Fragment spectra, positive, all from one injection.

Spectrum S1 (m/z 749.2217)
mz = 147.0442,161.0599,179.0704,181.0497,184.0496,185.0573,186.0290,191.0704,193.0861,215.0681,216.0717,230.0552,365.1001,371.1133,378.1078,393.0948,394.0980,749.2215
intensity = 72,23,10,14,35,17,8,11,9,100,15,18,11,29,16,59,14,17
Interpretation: Ion C40H38NaO13+, likely [M+Na]+ of C40H38O13; structure open. Elutes at 4.9 min.
Assigned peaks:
- 749.2215 precursor
- 393.0948 C20H18NaO7+
- 378.1078 C20H19NaO6+•
- 371.1133 C20H19O7+
- 365.1001 C19H18NaO6+
- 230.0552 C11H11NaO4+•
- 215.0681 C11H12NaO3+
- 193.0861 C11H13O3+
- 191.0704 C11H11O3+
- 185.0573 C10H10NaO2+
- 184.0496 C10H9NaO2+•
- 181.0497 C9H9O4+
- 179.0704 C10H11O3+
- 161.0599 C10H9O2+
- 147.0442 C9H7O2+

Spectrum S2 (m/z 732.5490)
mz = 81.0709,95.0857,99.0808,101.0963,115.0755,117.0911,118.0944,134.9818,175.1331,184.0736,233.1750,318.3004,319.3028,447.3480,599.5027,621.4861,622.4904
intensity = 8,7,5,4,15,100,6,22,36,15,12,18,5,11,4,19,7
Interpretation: Tentatively PPG (12), CC(O)COC(C)COC(C)COC(C)COC(C)COC(C)COC(C)COC(C)COC(C)COC(C)COC(C)COC(C)CO (C36H74O13, [M+NH4]+). Likely class: Organooxygen compounds. A better scan would help confirm this. Elutes at 4.9 min.
Chance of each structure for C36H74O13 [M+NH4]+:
- PPG (12), CC(O)COC(C)COC(C)COC(C)COC(C)COC(C)COC(C)COC(C)COC(C)COC(C)COC(C)COC(C)CO: 63%
- OCCCOCCCOCCCOCCCOCCCOCCCOCCCOCCCOCCCOCCCOCCCOCCCO: 4%
- none of these: 33%
Assigned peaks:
- 318.3004 C18H40NO3+
- 233.1750 C12H25O4+
- 184.0736 C9H12O4+•
- 175.1331 C9H19O3+
- 117.0911 C6H13O2+
- 115.0755 C6H11O2+
- 101.0963 C6H13O+
- 99.0808 C6H11O+
- 95.0857 C7H11+
- 81.0709 C6H9+

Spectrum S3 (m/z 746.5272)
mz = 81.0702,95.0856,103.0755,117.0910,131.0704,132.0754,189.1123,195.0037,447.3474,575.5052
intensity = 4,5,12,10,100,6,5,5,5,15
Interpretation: Tentative composition C36H76NO14+. A better scan would help confirm this. Elutes at 4.9 min.
Chance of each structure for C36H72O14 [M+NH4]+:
- CC(O)COC(C)COC(C)COC(C)COC(C)COC(C)COC(C)COC(C)COC(C)COC(C)COC(C)COC(C)C(=O)O (in silico): 7%
- CC(O)COC(C)COC(C)COC(C)COC(C)COC(C)COC(C)COC(C)COC(C)COC(C)COC(C)COCCC(=O)O: 3%
- none of these: 90%
Assigned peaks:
- 189.1123 C9H17O4+
- 131.0704 C6H11O3+
- 117.0910 C6H13O2+
- 103.0755 C5H11O2+
- 95.0856 C7H11+
- 81.0702 C6H9+

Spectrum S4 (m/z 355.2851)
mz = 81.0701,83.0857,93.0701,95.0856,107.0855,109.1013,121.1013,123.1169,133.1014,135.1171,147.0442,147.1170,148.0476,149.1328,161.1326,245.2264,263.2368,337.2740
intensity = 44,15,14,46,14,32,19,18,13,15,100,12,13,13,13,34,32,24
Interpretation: The ion is C21H39O4+. Likely class: Fatty Acyls. Elutes at 5.0 min.
Assigned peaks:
- 337.2740 C21H37O3+ (H2O lost)
- 263.2368 C18H31O+ (C3H8O3 lost)
- 245.2264 C18H29+
- 161.1326 C12H17+
- 149.1328 C11H17+
- 147.1170 C11H15+
- 135.1171 C10H15+
- 133.1014 C10H13+
- 123.1169 C9H15+
- 121.1013 C9H13+
- 109.1013 C8H13+
- 107.0855 C8H11+
- 95.0856 C7H11+
- 93.0701 C7H9+
- 83.0857 C6H11+
- 81.0701 C6H9+

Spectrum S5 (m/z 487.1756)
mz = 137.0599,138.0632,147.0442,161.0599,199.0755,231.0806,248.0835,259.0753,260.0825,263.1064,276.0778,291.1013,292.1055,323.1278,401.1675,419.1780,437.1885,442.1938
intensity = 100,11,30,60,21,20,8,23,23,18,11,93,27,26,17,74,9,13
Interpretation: Ion C29H27O7+, likely [M+H]+ of C29H26O7; structure open. Elutes at 5.0 min.
Assigned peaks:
- 323.1278 C20H19O4+
- 291.1013 C19H15O3+
- 276.0778 C18H12O3+•
- 263.1064 C18H15O2+
- 260.0825 C18H12O2+•
- 259.0753 C18H11O2+
- 231.0806 C17H11O+
- 199.0755 C13H11O2+
- 161.0599 C10H9O2+
- 147.0442 C9H7O2+
- 137.0599 C8H9O2+

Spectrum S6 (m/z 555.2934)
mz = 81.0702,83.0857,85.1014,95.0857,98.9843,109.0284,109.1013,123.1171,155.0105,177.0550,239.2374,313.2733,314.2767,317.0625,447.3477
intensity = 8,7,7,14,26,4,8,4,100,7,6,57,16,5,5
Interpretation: Probably LPI 16:0, C25H49O12P, as [M+H-H2O]+. Elutes at 5.0 min.
Assigned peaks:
- 317.0625 C9H18O10P+
- 313.2733 C19H37O3+
- 239.2374 C16H31O+
- 177.0550 C10H9O3+
- 155.0105 C3H8O5P+
- 123.1171 C9H15+
- 109.1013 C8H13+
- 109.0284 C6H5O2+
- 98.9843 H4O4P+
- 95.0857 C7H11+
- 85.1014 C6H13+
- 83.0857 C6H11+
- 81.0702 C6H9+

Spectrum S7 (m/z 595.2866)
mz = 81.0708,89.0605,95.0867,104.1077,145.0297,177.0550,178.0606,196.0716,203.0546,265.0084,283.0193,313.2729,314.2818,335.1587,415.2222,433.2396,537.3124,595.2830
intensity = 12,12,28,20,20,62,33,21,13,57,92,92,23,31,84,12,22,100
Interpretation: Tentatively the lipid LPI 16:0 (C25H49O12P, [M+Na]+). Elutes at 5.0 min.
Assigned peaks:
- 595.2830 precursor
- 433.2396 C19H38NaO9+
- 415.2222 C19H37NaO6P+
- 335.1587 C13H29NaO6P+
- 313.2729 C19H37O3+
- 283.0193 C6H13NaO9P+
- 265.0084 C6H11NaO8P+
- 203.0546 C8H11O6+
- 177.0550 C10H9O3+
- 89.0605 C4H9O2+
- 81.0708 C6H9+

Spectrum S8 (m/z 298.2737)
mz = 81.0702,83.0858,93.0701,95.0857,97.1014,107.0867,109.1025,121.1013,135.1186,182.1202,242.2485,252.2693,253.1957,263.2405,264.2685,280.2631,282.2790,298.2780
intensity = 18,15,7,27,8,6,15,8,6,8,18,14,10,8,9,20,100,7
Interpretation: The ion is C18H36NO2+. Elutes at 5.0 min.

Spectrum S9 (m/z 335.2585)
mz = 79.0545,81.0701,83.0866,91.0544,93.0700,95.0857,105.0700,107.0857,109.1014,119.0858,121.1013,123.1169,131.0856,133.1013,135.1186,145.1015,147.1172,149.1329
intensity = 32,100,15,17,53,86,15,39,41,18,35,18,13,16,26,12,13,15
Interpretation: Tentative formulas, best first: C21H35O3+ (91% of fragment height). If C21H35O3+: fragments: 149.1329 C11H17+, 147.1172 C11H15+, 145.1015 C11H13+, 133.1013 C10H13+, 131.0856 C10H11+, 123.1169 C9H15+, 121.1013 C9H13+, 119.0858 C9H11+, 109.1014 C8H13+, 107.0857 C8H11+, 105.0700 C8H9+, 95.0857 C7H11+, 93.0700 C7H9+, 91.0544 C7H7+, 83.0866 C6H11+, 81.0701 C6H9+, 79.0545 C6H7+. Elutes at 5.1 min.

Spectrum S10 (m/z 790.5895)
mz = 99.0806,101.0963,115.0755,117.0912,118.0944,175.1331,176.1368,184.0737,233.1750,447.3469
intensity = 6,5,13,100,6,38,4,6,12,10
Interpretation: Likely CC(O)COC(C)COC(C)COC(C)COC(C)COC(C)COC(C)COC(C)COC(C)COC(C)COC(C)COC(C)COC(C)CO (C39H80O14, [M+NH4]+). Likely class: Organooxygen compounds. Elutes at 5.1 min.
Chance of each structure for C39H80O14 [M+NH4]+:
- CC(O)COC(C)COC(C)COC(C)COC(C)COC(C)COC(C)COC(C)COC(C)COC(C)COC(C)COC(C)COC(C)CO: 75%
- none of these: 25%
Assigned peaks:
- 233.1750 C12H25O4+
- 175.1331 C9H19O3+
- 117.0912 C6H13O2+
- 115.0755 C6H11O2+
- 101.0963 C6H13O+
- 99.0806 C6H11O+

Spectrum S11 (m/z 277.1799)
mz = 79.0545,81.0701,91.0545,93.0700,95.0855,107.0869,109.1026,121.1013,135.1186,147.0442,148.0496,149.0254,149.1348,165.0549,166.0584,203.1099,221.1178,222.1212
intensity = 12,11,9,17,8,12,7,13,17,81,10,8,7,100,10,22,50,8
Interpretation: Likely 3,5-Di-tert-butyl-4-hydroxycinnamic acid, (E)-, CC(C)(C)c1cc(C=CC(=O)O)cc(C(C)(C)C)c1O (C17H24O3, [M+H]+). Elutes at 5.1 min.
Chance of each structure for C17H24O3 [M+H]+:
- 3,5-Di-tert-butyl-4-hydroxycinnamic acid, (E)-, CC(C)(C)c1cc(C=CC(=O)O)cc(C(C)(C)C)c1O: 70%
- none of these: 30%
Assigned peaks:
- 221.1178 C13H17O3+ (piece *c1cc(C=CC(=O)O)cc(C(C)(C)C)c1O)
- 165.0549 C9H9O3+
- 147.0442 C9H7O2+ coumaroyl acylium
- 121.1013 C9H13+
- 95.0855 C7H11+
- 93.0700 C7H9+
- 91.0545 C7H7+ benzyl/tropylium
- 81.0701 C6H9+
- 79.0545 C6H7+

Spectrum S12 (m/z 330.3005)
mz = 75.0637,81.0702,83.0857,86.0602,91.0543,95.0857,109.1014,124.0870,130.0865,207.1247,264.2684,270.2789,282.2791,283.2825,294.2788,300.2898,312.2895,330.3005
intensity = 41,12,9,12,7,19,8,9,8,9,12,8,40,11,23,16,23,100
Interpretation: The ion is C19H40NO3+. Elutes at 5.1 min.
Assigned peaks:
- 330.3005 precursor
- 312.2895 C19H38NO2+ (H2O lost)
- 300.2898 C18H38NO2+ (CH2O lost)
- 294.2788 C19H36NO+ (2 H2O lost)
- 282.2791 C18H36NO+ (CH4O2 lost)
- 270.2789 C17H36NO+ (C2H4O2 lost)
- 264.2684 C18H34N+ (CH6O3 lost)
- 130.0865 C6H12NO2+
- 109.1014 C8H13+
- 95.0857 C7H11+
- 91.0543 C7H7+
- 86.0602 C4H8NO+
- 83.0857 C6H11+
- 81.0702 C6H9+

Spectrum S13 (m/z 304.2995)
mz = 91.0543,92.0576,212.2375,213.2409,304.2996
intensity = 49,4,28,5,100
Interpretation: Tentatively Benzododecinium, CCCCCCCCCCCC[N+](C)(C)Cc1ccccc1 or a related isomer (C21H38N, [M]+). Elutes at 5.2 min.
Chance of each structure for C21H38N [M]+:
- Benzododecinium, CCCCCCCCCCCC[N+](C)(C)Cc1ccccc1: 67%
- none of these: 33%
Assigned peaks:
- 304.2996 precursor
- 212.2375 C14H30N+ (C7H8 lost)
- 91.0543 C7H7+

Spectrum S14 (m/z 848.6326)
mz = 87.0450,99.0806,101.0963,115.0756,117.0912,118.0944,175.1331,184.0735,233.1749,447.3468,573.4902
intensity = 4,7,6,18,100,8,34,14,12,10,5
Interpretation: Likely CC(O)COC(C)COC(C)COC(C)COC(C)COC(C)COC(C)COC(C)COC(C)COC(C)COC(C)COC(C)COC(C)COC(C)CO (C42H86O15, [M+NH4]+). Likely class: Organooxygen compounds. Elutes at 5.2 min.
Chance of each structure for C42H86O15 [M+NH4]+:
- CC(O)COC(C)COC(C)COC(C)COC(C)COC(C)COC(C)COC(C)COC(C)COC(C)COC(C)COC(C)COC(C)COC(C)CO: 77%
- none of these: 23%
Assigned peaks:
- 447.3468 C28H47O4+
- 233.1749 C12H25O4+
- 184.0735 C9H12O4+•
- 175.1331 C9H19O3+
- 117.0912 C6H13O2+
- 115.0756 C6H11O2+
- 101.0963 C6H13O+
- 99.0806 C6H11O+
- 87.0450 C4H7O2+

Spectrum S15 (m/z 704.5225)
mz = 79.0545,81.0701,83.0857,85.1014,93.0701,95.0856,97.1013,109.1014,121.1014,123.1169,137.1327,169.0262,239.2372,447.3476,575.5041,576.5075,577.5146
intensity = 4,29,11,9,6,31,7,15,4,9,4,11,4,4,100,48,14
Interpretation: Ion C38H75NO8P+, likely [M+NH4]+ of C38H71O8P; structure open. Likely class: Glycerophospholipids. Elutes at 5.2 min.
Chance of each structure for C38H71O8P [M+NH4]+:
- CCCCCC=CCC=CCCCCCCCC(=O)OC(COC(=O)CCCCCCCCCCCCCCC)COP(=O)(O)OC: 30%
- CCCCCC=CCC=CCCCCCCCC(=O)OCC(COP(=O)(O)OC)OC(=O)CCCCCCCCCCCCCCC (in silico): 4%
- none of these: 66%
Assigned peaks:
- 575.5041 C37H67O4+
- 239.2372 C16H31O+
- 169.0262 C4H10O5P+
- 137.1327 C10H17+
- 123.1169 C9H15+
- 121.1014 C9H13+
- 109.1014 C8H13+
- 97.1013 C7H13+
- 95.0856 C7H11+
- 93.0701 C7H9+
- 85.1014 C6H13+
- 83.0857 C6H11+
- 81.0701 C6H9+
- 79.0545 C6H7+

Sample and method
Source: Zea mays
MS platform: Q-Exactive
Preparation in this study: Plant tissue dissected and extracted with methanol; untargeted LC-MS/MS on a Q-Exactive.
Treatment: untreated control
Material: corn plant tissue
Extract: methanol
Study: Corn-Bacillus Interaction V
Tags: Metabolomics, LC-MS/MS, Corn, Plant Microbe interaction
